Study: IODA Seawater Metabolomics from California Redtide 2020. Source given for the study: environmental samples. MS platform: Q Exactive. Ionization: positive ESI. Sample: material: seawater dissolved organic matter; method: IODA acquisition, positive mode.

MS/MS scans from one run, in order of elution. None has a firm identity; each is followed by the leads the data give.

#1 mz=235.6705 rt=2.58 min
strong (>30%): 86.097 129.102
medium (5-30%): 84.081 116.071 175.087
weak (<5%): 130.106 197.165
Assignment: No confident formula. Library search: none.

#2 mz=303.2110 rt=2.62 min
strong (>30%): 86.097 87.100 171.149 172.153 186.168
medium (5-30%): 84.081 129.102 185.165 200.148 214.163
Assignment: Likely formula C14H27N3O4 ([M+H]+, ion C14H28N3O4+). What was isolated is the M+1 isotope of that ion.

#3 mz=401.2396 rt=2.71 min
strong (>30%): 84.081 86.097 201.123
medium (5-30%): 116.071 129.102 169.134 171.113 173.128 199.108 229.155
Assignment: Tentative composition C18H33N4O6+. Another ion of the same compound would help confirm this.
Annotated peaks: 84.081 C5H10N+ | 86.097 C5H12N+ | 116.071 C5H10NO2+ | 129.102 C6H13N2O+ | 169.134 C9H17N2O+ | 171.113 C8H15N2O2+ | 173.128 C8H17N2O2+ | 199.108 C9H15N2O3+ | 201.123 C9H17N2O3+ | 229.155 C11H21N2O3+ loss of C7H12N2O3

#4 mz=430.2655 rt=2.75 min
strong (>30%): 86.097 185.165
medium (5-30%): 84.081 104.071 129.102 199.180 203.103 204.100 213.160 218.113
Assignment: Likely formula C19H35N5O6 ([M+H]+, ion C19H36N5O6+).
Annotated peaks: 84.081 C5H10N+ | 86.097 C5H12N+ | 104.071 C4H10NO2+ | 129.102 C6H13N2O+ | 185.165 C10H21N2O+ | 199.180 C11H23N2O+ | 203.103 C8H15N2O4+ | 213.160 C11H21N2O2+ | 218.113 C8H16N3O4+

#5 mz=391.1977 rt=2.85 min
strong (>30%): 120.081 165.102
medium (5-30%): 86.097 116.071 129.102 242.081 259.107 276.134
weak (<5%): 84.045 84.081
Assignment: [M+H]+ of C19H26N4O5; a weak lead is Phe-Gln-Pro, NC(=O)CCC(NC(=O)C(N)Cc1ccccc1)C(=O)N1CCCC1C(=O)O or something close to it. Class: Carboxylic acids and derivatives.
Annotated peaks: 84.081 C5H10N+ | 86.097 C5H12N+ | 116.071 C5H10NO2+ | 120.081 C8H10N+ | 129.102 C6H13N2O+ | 165.102 C9H13N2O+ | 242.081 C14H12NO3+ loss of C5H15N3O2 | 259.107 C14H15N2O3+ loss of C5H12N2O2 | 276.134 C14H18N3O3+ loss of C5H9NO2
Structure candidates for C19H26N4O5 [M+H]+, most likely first: Phe-Gln-Pro, NC(=O)CCC(NC(=O)C(N)Cc1ccccc1)C(=O)N1CCCC1C(=O)O, p=66% | something else, p=34%

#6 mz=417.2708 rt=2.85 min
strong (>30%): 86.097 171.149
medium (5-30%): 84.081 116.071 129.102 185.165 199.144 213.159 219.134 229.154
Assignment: Likely formula C19H36N4O6 ([M+H]+, ion C19H37N4O6+).
Annotated peaks: 84.081 C5H10N+ | 86.097 C5H12N+ | 116.071 C5H10NO2+ | 129.102 C6H13N2O+ | 171.149 C9H19N2O+ | 185.165 C10H21N2O+ | 199.144 C10H19N2O2+ | 213.159 C11H21N2O2+ | 219.134 C9H19N2O4+ loss of C10H18N2O2 | 229.154 C11H21N2O3+ loss of C8H16N2O3

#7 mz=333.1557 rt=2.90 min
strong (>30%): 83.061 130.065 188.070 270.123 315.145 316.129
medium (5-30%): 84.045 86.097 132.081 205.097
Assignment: [M+H]+ of C16H20N4O4; a weak lead is Glutaminyl-tryptophan, NC(=O)CCC(N)C(=O)NC(Cc1c[nH]c2ccccc12)C(=O)O or something close to it. Class: Carboxylic acids and derivatives.
Annotated peaks: 83.061 C4H7N2+ | 84.045 C4H6NO+ | 86.097 C5H12N+ | 130.065 C9H8N+ | 132.081 C9H10N+ | 188.070 C11H10NO2+ loss of C5H11N3O2 | 205.097 C11H13N2O2+ loss of C5H8N2O2 | 270.123 C15H16N3O2+ loss of CH5NO2 | 315.145 C16H19N4O3+ loss of H2O | 316.129 C16H18N3O4+ loss of NH3
Structure candidates for C16H20N4O4 [M+H]+, most likely first: Glutaminyl-tryptophan, NC(=O)CCC(N)C(=O)NC(Cc1c[nH]c2ccccc12)C(=O)O, p=65% | NC(=O)C(N)CCC(=O)NC(Cc1c[nH]c2ccccc12)C(=O)O, p=4% | something else, p=31%

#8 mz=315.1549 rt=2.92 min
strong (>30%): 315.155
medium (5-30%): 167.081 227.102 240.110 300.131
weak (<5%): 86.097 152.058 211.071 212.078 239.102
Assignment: Tentative composition C14H23N2O6+.
Annotated peaks: 86.097 C5H12N+ | 152.058 C7H8N2O2+• | 167.081 C8H11N2O2+ loss of C6H12O4 | 211.071 C9H11N2O4+ loss of C5H12O2 | 227.102 C10H15N2O4+ loss of C4H8O2 | 239.102 C11H15N2O4+ loss of C3H8O2 | 240.110 C11H16N2O4+• | 300.131 C13H20N2O6+• | 315.155 precursor

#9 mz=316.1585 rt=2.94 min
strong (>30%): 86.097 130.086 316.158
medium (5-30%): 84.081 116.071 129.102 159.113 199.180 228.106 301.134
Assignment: Small ions: 159.113 C7H15N2O2+, 130.086 C6H12NO2+, 129.102 C6H13N2O+, 116.071 C5H10NO2+, 86.097 C5H12N+, 84.081 C5H10N+. Possible markers: 86.097 (leucine or isoleucine immonium), 84.081 (lysine or pipecolate immonium). No confident formula. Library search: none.

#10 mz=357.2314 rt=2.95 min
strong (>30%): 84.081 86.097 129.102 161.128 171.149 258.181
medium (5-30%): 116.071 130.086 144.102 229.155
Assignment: Small ions: 171.149 C9H19N2O+, 161.128 C7H17N2O2+, 144.102 C7H14NO2+, 130.086 C6H12NO2+, 129.102 C6H13N2O+, 116.071 C5H10NO2+, 86.097 C5H12N+, 84.081 C5H10N+. Possible markers: 86.097 (leucine or isoleucine immonium), 84.081 (lysine or pipecolate immonium). No confident formula. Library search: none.

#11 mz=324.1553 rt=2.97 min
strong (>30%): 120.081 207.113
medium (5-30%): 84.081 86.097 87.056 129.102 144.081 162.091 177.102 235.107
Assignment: [M+H]+ of C15H21N3O5; a weak lead is Ser-Phe-Ala, CC(NC(=O)C(Cc1ccccc1)NC(=O)C(N)CO)C(=O)O or something close to it. Class: Polypeptides.
Annotated peaks: 84.081 C5H10N+ | 86.097 C5H12N+ | 87.056 C3H7N2O+ | 120.081 C8H10N+ | 129.102 C6H13N2O+ loss of C9H9NO4 | 144.081 C10H10N+ loss of C5H12N2O5 | 162.091 C10H12NO+ loss of C5H10N2O4 | 177.102 C10H13N2O+ loss of C5H9NO4 | 207.113 C11H15N2O2+ loss of C4H7NO3 | 235.107 C12H15N2O3+ loss of C3H7NO2
Structure candidates for C15H21N3O5 [M+H]+, most likely first: Ser-Phe-Ala, CC(NC(=O)C(Cc1ccccc1)NC(=O)C(N)CO)C(=O)O, p=38% | something else, p=62%

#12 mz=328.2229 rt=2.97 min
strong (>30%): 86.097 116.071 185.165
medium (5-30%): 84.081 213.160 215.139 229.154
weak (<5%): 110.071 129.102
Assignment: [M+H]+ of C16H29N3O4; a weak lead is Ile-Val-Pro, CCC(C)C(N)C(=O)NC(C(=O)N1CCCC1C(=O)O)C(C)C or something close to it.
Annotated peaks: 84.081 C5H10N+ | 86.097 C5H12N+ | 116.071 C5H10NO2+ | 129.102 C6H13N2O+ loss of C10H17NO3 | 185.165 C10H21N2O+ loss of C6H9NO3 | 213.160 C11H21N2O2+ loss of C5H9NO2 | 215.139 C10H19N2O3+ loss of C6H11NO | 229.154 C11H21N2O3+ loss of C5H9NO
Structure candidates for C16H29N3O4 [M+H]+, most likely first: Val-Leu-Pro, CC(C)CC(NC(=O)C(N)C(C)C)C(=O)N1CCCC1C(=O)O, p=4% | Leu-Val-Pro, CC(C)CC(N)C(=O)NC(C(=O)N1CCCC1C(=O)O)C(C)C, p=4% | Val-Ile-Pro, CCC(C)C(NC(=O)C(N)C(C)C)C(=O)N1CCCC1C(=O)O, p=3% | Ile-Val-Pro, CCC(C)C(N)C(=O)NC(C(=O)N1CCCC1C(=O)O)C(C)C, p=3% | something else, p=86%

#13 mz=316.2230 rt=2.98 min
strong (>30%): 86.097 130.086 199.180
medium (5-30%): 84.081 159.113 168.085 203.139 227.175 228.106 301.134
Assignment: Likely formula C15H29N3O4 ([M+H]+, ion C15H30N3O4+).
Annotated peaks: 84.081 C5H10N+ | 86.097 C5H12N+ | 130.086 C6H12NO2+ loss of C9H18N2O2 | 159.113 C7H15N2O2+ loss of C8H15NO2 | 199.180 C11H23N2O+ loss of C4H7NO3 | 203.139 C9H19N2O3+ loss of C6H11NO | 227.175 C12H23N2O2+ loss of C3H7NO2
Structure candidates for C15H29N3O4 [M+H]+, most likely first: Leu-Leu-Ala, CC(C)CC(N)C(=O)NC(CC(C)C)C(=O)NC(C)C(=O)O, p=14% | Ile-Ala-Ile, CCC(C)C(N)C(=O)NC(C)C(=O)NC(C(=O)O)C(C)CC, p=10% | Ile-Leu-Ala, CCC(C)C(N)C(=O)NC(CC(C)C)C(=O)NC(C)C(=O)O, p=8% | Ile-Ile-Ala, CCC(C)C(N)C(=O)NC(C(=O)NC(C)C(=O)O)C(C)CC, p=7% | CCC(=O)NC(C(=O)NC(CCCCN)C(=O)O)C(C)CC (in silico), p=3% | something else, p=58%

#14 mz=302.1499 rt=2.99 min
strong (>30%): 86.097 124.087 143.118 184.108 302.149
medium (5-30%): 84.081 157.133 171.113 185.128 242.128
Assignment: Tentative composition C16H20N3O3+. The call may need more than this one scan.
Annotated peaks: 84.081 C5H10N+ | 86.097 C5H12N+ | 124.087 C6H10N3+ loss of C10H10O3 | 143.118 C7H15N2O+ loss of C9H5NO2 | 171.113 C8H15N2O2+ loss of C8H5NO | 184.108 C8H14N3O2+ loss of C8H6O | 242.128 C14H16N3O+ loss of C2H4O2 | 302.149 precursor
Structure candidates for C16H19N3O3 [M+H]+, most likely first: prolyltryptophan, O=C(O)C(Cc1c[nH]c2ccccc12)NC(=O)C1CCCN1, p=45% | something else, p=55%

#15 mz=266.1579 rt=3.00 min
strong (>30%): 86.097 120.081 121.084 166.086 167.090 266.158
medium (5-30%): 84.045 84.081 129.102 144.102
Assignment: Ion formula C14H21N2O3+; adduct and structure open. Class: Carboxylic acids and derivatives. What was isolated is the M+1 isotope of that ion.
